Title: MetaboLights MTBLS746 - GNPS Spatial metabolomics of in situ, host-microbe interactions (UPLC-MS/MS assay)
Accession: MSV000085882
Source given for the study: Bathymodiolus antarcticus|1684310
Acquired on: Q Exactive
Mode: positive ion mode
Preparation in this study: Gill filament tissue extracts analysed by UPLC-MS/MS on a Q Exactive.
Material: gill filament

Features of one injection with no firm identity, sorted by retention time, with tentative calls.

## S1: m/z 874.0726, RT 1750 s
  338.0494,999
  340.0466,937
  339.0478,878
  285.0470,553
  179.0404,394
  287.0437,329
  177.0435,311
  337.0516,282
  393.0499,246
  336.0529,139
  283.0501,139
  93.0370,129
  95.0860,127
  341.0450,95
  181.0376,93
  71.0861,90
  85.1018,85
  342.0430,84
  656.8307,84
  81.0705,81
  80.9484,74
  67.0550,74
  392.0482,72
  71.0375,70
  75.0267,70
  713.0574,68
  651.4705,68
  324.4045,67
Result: Small ions: 95.0860 C7H11+, 85.1018 C6H13+, 81.0705 C6H9+, 71.0861 C5H11+.

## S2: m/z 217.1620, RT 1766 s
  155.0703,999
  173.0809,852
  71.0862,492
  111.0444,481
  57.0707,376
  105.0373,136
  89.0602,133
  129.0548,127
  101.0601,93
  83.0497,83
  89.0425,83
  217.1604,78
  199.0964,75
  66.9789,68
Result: Small ions: 71.0862 C5H11+.

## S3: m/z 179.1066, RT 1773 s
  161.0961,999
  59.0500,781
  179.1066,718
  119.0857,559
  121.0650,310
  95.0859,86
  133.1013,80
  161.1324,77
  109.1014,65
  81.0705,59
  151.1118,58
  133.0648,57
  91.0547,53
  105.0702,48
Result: Ion C11H15O2+, likely [M+H]+ of C11H14O2; structure open. Estimated probability 0.90.
Peak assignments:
  59.0500 C3H7O+
  81.0705 C6H9+ (C5H6O2 lost)
  91.0547 C7H7+ (C4H8O2 lost)
  95.0859 C7H11+ (C4H4O2 lost)
  105.0702 C8H9+ (C3H6O2 lost)
  109.1014 C8H13+ (C3H2O2 lost)
  119.0857 C9H11+ (C2H4O2 lost)
  121.0650 C8H9O+ (C3H6O lost)
  133.0648 C9H9O+ (C2H6O lost)
  133.1013 C10H13+ (CH2O2 lost)
  151.1118 C10H15O+ (CO lost)
  161.0961 C11H13O+ (H2O lost)
  179.1066 C11H15O2+ (precursor)

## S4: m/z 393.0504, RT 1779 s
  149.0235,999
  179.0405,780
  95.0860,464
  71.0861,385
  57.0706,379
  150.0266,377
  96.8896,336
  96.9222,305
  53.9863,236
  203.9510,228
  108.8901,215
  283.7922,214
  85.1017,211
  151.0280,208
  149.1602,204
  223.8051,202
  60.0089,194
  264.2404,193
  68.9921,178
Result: Small ions: 95.0860 C7H11+, 85.1017 C6H13+, 71.0861 C5H11+.

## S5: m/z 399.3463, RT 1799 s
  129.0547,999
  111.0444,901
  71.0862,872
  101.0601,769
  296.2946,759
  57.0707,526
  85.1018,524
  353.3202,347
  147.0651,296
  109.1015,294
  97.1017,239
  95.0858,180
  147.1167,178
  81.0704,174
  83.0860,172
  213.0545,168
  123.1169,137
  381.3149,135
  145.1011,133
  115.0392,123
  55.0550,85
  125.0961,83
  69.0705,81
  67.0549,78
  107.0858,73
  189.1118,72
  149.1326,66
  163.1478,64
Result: Ion C24H47O4+, likely [M+H]+ of C24H46O4; structure open. Likely class: Fatty Acyls. Estimated probability 0.94.
Possible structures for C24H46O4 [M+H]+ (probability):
  bis(7-methyloctyl) hexanedioate, CC(C)CCCCCCOC(=O)CCCCC(=O)OCCCCCCC(C)C (16%)
  dinonyl hexanedioate, CCCCCCCCCOC(=O)CCCCC(=O)OCCCCCCCCC (3%)
  not listed (81%)
Peak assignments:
  55.0550 C4H7+
  57.0707 C4H9+
  67.0549 C5H7+
  69.0705 C5H9+
  71.0862 C5H11+
  81.0704 C6H9+
  83.0860 C6H11+
  85.1018 C6H13+
  95.0858 C7H11+
  97.1017 C7H13+
  101.0601 C5H9O2+
  107.0858 C8H11+
  109.1015 C8H13+
  111.0444 C6H7O2+
  115.0392 C5H7O3+
  123.1169 C9H15+
  125.0961 C8H13O+
  129.0547 C6H9O3+
  145.1011 C11H13+
  147.0651 C6H11O4+
  147.1167 C11H15+
  149.1326 C11H17+
  163.1478 C12H19+
  189.1118 C9H17O4+

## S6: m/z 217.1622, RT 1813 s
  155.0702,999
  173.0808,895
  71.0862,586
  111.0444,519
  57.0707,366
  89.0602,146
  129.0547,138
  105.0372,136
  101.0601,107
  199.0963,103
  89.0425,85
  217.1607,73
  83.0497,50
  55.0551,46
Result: Small ions: 71.0862 C5H11+.

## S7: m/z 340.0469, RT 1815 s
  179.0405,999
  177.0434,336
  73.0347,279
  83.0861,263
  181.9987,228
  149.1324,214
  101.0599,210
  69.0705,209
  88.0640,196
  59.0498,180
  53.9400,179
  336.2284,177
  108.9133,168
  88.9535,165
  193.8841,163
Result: Small ions: 101.0599 C5H9O2+, 83.0861 C6H11+, 69.0705 C5H9+, 59.0498 C3H7O+.

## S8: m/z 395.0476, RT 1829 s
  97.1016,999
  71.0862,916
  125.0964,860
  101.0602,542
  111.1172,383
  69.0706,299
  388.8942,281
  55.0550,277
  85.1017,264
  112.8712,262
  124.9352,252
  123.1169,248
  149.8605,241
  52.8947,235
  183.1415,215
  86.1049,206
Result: Small ions: 125.0964 C8H13O+, 123.1169 C9H15+, 111.1172 C8H15+, 101.0602 C5H9O2+, 97.1016 C7H13+, 85.1017 C6H13+, 71.0862 C5H11+.

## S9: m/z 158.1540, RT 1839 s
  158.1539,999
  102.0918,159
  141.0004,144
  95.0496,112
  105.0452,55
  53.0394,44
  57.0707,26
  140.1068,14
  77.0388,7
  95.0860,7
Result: Ion C9H20NO+, likely [M+H]+ of C9H19NO; structure open.

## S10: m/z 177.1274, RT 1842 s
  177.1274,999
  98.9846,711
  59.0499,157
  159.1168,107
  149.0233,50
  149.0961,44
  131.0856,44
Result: Composition C12H17O+; not identified further.

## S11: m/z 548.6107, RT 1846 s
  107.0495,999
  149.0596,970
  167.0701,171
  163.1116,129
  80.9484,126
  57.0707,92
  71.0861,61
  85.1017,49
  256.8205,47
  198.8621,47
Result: Small ions: 107.0495 C7H7O+, 71.0861 C5H11+.

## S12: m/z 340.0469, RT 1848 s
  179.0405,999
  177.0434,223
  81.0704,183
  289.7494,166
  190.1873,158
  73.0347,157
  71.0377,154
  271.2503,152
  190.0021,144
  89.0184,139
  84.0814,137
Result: Small ions: 84.0814 C5H10N+, 81.0704 C6H9+.

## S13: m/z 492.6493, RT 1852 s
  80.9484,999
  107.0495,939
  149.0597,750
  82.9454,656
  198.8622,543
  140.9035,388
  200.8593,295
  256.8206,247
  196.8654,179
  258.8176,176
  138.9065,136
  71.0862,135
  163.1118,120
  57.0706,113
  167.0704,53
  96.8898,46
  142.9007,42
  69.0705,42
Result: Small ions: 163.1118 C11H15O+, 107.0495 C7H7O+, 71.0862 C5H11+.

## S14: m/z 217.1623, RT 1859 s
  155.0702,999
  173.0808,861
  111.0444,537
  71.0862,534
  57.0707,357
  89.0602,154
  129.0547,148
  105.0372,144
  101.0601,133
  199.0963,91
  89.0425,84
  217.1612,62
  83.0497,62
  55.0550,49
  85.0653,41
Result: Small ions: 71.0862 C5H11+.

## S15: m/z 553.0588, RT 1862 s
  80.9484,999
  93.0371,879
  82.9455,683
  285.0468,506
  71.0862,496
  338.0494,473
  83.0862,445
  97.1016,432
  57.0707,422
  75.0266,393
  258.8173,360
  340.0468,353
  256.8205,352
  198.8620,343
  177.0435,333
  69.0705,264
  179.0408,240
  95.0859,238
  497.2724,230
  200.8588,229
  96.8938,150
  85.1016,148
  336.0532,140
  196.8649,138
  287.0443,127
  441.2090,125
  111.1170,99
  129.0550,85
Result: Small ions: 129.0550 C6H9O3+, 111.1170 C8H15+, 97.1016 C7H13+, 95.0859 C7H11+, 85.1016 C6H13+, 83.0862 C6H11+, 71.0862 C5H11+, 69.0705 C5H9+.

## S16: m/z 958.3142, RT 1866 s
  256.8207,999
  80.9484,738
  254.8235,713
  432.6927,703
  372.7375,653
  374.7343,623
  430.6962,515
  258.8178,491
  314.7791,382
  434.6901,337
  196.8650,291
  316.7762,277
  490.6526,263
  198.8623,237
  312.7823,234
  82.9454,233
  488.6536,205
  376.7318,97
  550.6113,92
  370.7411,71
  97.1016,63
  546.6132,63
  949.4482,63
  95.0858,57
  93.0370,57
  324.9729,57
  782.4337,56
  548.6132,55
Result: Small ions: 97.1016 C7H13+, 95.0858 C7H11+.

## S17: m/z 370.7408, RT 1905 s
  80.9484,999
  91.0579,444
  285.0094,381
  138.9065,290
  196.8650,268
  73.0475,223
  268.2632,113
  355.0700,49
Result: Probably not a sample metabolite as such: salt cluster ion, Cl6Na7+. Estimated probability 0.61.

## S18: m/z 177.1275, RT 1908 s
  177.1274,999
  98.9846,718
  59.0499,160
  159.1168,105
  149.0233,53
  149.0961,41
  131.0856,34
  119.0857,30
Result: Composition C12H17O+; not identified further.

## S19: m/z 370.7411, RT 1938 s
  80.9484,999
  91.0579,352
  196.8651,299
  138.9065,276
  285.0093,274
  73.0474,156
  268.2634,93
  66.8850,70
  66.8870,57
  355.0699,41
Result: Probably not a sample metabolite as such: salt cluster ion, Cl6Na7+. Estimated probability 0.61.
